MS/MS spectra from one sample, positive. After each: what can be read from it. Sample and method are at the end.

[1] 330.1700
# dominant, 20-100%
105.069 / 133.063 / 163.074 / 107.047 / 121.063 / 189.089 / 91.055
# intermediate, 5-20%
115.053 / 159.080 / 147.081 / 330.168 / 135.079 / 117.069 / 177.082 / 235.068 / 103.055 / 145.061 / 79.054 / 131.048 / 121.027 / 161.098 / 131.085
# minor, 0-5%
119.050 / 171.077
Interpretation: Ion formula probably C19H24NO4+. Another ion of the same compound would help confirm this. tR 566 s.

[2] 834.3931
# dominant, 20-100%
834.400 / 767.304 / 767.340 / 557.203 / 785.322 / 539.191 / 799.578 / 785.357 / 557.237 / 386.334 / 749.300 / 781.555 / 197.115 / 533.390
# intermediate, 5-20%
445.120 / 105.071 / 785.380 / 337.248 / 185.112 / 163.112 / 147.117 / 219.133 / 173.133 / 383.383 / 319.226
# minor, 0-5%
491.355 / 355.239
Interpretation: By mass alone: 173.133 C13H17+, 105.071 C8H9+. tR 557 s.

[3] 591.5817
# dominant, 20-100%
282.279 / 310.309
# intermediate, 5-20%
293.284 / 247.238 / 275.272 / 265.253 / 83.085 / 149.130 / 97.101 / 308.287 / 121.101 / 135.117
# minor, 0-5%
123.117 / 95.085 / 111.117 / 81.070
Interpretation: Ion formula probably C38H75N2O2+. (p = 0.68). tR 560 s.
Peak formulas, by exact mass: m/z 81.070 C6H9+; m/z 83.085 C6H11+; m/z 95.085 C7H11+; m/z 97.101 C7H13+; m/z 111.117 C8H15+; m/z 121.101 C9H13+; m/z 123.117 C9H15+; m/z 135.117 C10H15+; m/z 149.130 C6H17N2O2+; m/z 247.238 C13H31N2O2+; m/z 265.253 C18H33O+; m/z 275.272 C20H35+; m/z 282.279 C18H36NO+; m/z 293.284 C20H37O+; m/z 310.309 C20H40NO+

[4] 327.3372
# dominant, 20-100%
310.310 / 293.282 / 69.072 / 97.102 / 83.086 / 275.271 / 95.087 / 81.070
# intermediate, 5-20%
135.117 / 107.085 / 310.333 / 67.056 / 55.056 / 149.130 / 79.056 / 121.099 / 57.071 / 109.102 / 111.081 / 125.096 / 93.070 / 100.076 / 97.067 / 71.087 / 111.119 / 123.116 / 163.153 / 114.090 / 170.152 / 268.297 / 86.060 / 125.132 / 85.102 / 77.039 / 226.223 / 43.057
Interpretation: C20H43N2O+; most likely C20H42N2O as [M+H]+. No structure assigned. (p = 0.87). tR 565 s.
Peak formulas, by exact mass: m/z 55.056 C4H7+; m/z 57.071 C4H9+; m/z 67.056 C5H7+; m/z 77.039 C6H5+; m/z 81.070 C6H9+; m/z 83.086 C6H11+; m/z 85.102 C6H13+; m/z 86.060 C4H8NO+; m/z 93.070 C7H9+; m/z 95.087 C7H11+; m/z 97.102 C7H13+; m/z 100.076 C5H10NO+; m/z 107.085 C8H11+; m/z 109.102 C8H13+; m/z 111.081 C7H11O+; m/z 123.116 C9H15+; m/z 125.096 C8H13O+; m/z 125.132 C9H17+; m/z 135.117 C10H15+; m/z 310.310 C20H40NO+ (NH3 lost)

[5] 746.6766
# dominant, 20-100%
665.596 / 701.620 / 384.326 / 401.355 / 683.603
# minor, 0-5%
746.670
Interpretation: Neutral losses: C2H7N to 701.620. Tentative formulas, best first: C44H93NO5P+, score 0.13. tR 552 s.

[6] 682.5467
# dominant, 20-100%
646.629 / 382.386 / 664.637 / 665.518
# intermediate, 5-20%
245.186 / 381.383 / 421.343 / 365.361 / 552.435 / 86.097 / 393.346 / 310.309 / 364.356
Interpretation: Ion formula probably C37H72N5O6+. Another ion of the same compound would help confirm this. tR 565 s.

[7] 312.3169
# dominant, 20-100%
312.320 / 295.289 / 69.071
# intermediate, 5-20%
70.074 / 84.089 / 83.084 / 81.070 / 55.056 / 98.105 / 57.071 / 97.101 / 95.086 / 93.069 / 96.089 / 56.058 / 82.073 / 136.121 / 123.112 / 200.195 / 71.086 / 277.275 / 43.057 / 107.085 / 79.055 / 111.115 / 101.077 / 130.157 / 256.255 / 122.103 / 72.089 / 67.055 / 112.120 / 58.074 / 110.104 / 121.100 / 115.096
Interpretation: Neutral losses: NH3 to 295.289, C4H8 to 256.255. By mass alone: 97.101 C7H13+, 95.086 C7H11+, 83.084 C6H11+, 81.070 C6H9+, 79.055 C6H7+, 71.086 C5H11+, 69.071 C5H9+, 67.055 C5H7+, 57.071 C4H9+. tR 565 s.

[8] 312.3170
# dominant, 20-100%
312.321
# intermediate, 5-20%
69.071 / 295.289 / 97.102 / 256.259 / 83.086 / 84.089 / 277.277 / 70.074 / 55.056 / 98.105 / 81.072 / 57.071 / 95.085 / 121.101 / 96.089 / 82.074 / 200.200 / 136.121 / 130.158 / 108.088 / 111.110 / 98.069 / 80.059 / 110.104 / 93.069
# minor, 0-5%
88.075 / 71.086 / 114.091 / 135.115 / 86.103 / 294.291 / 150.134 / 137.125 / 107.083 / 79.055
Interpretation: Neutral losses: NH3 to 295.289. By mass alone: 97.102 C7H13+, 88.075 C4H10NO+, 83.086 C6H11+, 79.055 C6H7+, 71.086 C5H11+, 69.071 C5H9+, 57.071 C4H9+. tR 566 s.

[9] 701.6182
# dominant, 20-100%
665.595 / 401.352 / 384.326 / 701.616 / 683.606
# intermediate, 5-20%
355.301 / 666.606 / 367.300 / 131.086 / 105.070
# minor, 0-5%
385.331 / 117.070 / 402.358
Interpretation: [M+H]+ of C44H80N2O4; a weak lead is CCCCCCC(O)CCCCCCCCCCC(=O)NCc1cccc(CNC(=O)CCCCCCCCCCC(O)CCCCCC)c1 or something close to it. Class: Fatty Acyls. (p = 0.55). tR 552 s.
Ranked candidates for C44H80N2O4 [M+H]+: CCCCCCC(O)CCCCCCCCCCC(=O)NCc1cccc(CNC(=O)CCCCCCCCCCC(O)CCCCCC)c1 0.55; CCCCCCC(O)CCCCCCCCCCC(=O)NCc1ccc(CNC(=O)CCCCCCCCCCC(O)CCCCCC)cc1 0.05; something else 0.40
Peak formulas, by exact mass: m/z 105.070 C8H9+; m/z 117.070 C9H9+; m/z 131.086 C10H11+; m/z 355.301 C25H39O+; m/z 367.300 C26H39O+; m/z 384.326 C26H42NO+; m/z 401.352 C26H45N2O+; m/z 665.595 C44H77N2O2+ (2 H2O lost); m/z 683.606 C44H79N2O3+ (H2O lost); m/z 701.616 precursor

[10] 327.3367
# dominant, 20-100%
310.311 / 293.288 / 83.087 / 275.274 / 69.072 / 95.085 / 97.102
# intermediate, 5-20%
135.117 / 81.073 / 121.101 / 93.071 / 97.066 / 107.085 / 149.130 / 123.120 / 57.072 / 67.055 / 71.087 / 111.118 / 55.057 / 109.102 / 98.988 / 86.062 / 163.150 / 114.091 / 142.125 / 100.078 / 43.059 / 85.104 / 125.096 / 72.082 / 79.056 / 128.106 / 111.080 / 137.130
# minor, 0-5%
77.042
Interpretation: C20H43N2O+; most likely C20H42N2O as [M+H]+. No structure assigned. (p = 0.87). tR 560 s.
Peak formulas, by exact mass: m/z 67.055 C5H7+; m/z 72.082 C4H10N+; m/z 93.071 C7H9+; m/z 95.085 C7H11+; m/z 97.066 C6H9O+; m/z 97.102 C7H13+; m/z 107.085 C8H11+; m/z 109.102 C8H13+; m/z 111.080 C7H11O+; m/z 111.118 C8H15+; m/z 114.091 C6H12NO+; m/z 121.101 C9H13+; m/z 125.096 C8H13O+; m/z 128.106 C7H14NO+; m/z 135.117 C10H15+; m/z 310.311 C20H40NO+ (NH3 lost)

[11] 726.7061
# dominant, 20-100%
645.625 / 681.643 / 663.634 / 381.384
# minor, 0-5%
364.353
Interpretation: Tentative formulas, best first: C49H92NO2+, score 0.19. tR 556 s.

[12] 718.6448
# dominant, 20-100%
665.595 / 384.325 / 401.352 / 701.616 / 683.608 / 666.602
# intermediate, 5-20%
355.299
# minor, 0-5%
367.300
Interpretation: C44H84N3O4+; most likely C44H80N2O4 as [M+NH4]+. No structure assigned. (p = 0.72). tR 552 s.
Ranked candidates for C44H80N2O4 [M+NH4]+: CCCCCCC(O)CCCCCCCCCCC(=O)NCc1cccc(CNC(=O)CCCCCCCCCCC(O)CCCCCC)c1 0.30; CCCCCCC(O)CCCCCCCCCCC(=O)NCc1ccc(CNC(=O)CCCCCCCCCCC(O)CCCCCC)cc1 0.08; something else 0.62
Peak formulas, by exact mass: m/z 367.300 C26H39O+; m/z 401.352 C26H45N2O+; m/z 665.595 C44H77N2O2+ (2 H2O + NH3 lost); m/z 683.608 C44H79N2O3+ (H2O + NH3 lost); m/z 701.616 C44H81N2O4+ (NH3 lost)

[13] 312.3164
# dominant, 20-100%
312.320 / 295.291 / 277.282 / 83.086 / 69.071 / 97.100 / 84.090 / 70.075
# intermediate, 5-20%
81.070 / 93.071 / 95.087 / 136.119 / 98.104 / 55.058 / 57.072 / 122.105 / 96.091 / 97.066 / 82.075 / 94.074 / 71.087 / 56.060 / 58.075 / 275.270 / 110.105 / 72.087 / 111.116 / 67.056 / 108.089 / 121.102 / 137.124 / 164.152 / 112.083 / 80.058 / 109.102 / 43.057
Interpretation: Neutral losses: NH3 to 295.291. By mass alone: 111.116 C8H15+, 109.102 C8H13+, 97.100 C7H13+, 97.066 C6H9O+, 95.087 C7H11+, 93.071 C7H9+, 83.086 C6H11+, 71.087 C5H11+, 69.071 C5H9+. tR 559 s.

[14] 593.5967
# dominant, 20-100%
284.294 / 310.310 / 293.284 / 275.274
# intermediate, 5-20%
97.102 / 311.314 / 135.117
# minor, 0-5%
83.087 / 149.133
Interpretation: Ion formula probably C38H77N2O2+. (p = 0.86). tR 560 s.
Peak formulas, by exact mass: m/z 83.087 C6H11+; m/z 97.102 C7H13+; m/z 135.117 C10H15+; m/z 149.133 C11H17+; m/z 275.274 C20H35+; m/z 284.294 C18H38NO+; m/z 293.284 C20H37O+; m/z 310.310 C20H40NO+

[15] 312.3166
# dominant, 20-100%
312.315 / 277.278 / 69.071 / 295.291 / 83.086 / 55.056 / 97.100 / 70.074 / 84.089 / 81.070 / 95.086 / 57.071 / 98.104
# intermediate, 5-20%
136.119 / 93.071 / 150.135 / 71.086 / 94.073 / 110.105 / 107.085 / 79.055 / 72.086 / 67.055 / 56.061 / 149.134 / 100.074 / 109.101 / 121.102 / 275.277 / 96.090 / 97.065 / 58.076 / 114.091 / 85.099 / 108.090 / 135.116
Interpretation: Neutral losses: NH3 to 295.291, H2O + NH3 to 277.278. By mass alone: 109.101 C8H13+, 97.100 C7H13+, 95.086 C7H11+, 93.071 C7H9+, 83.086 C6H11+, 79.055 C6H7+, 71.086 C5H11+, 69.071 C5H9+, 67.055 C5H7+, 57.071 C4H9+. tR 562 s.

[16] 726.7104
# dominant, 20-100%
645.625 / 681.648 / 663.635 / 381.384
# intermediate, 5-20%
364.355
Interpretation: Neutral losses: C2H7N to 681.648. Tentative formulas, best first: C49H92NO2+, score 0.73. Assuming C49H92NO2+: assigned ions: 681.648 C47H85O2+, 364.355 C24H46NO+. tR 553 s.

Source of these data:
Mass spectrometer: TripleTOF 5600
Sample metadata: run type: pooled QC; method: positive mode, TripleTOF 5600
Project: Nitrogen deposition soil samples
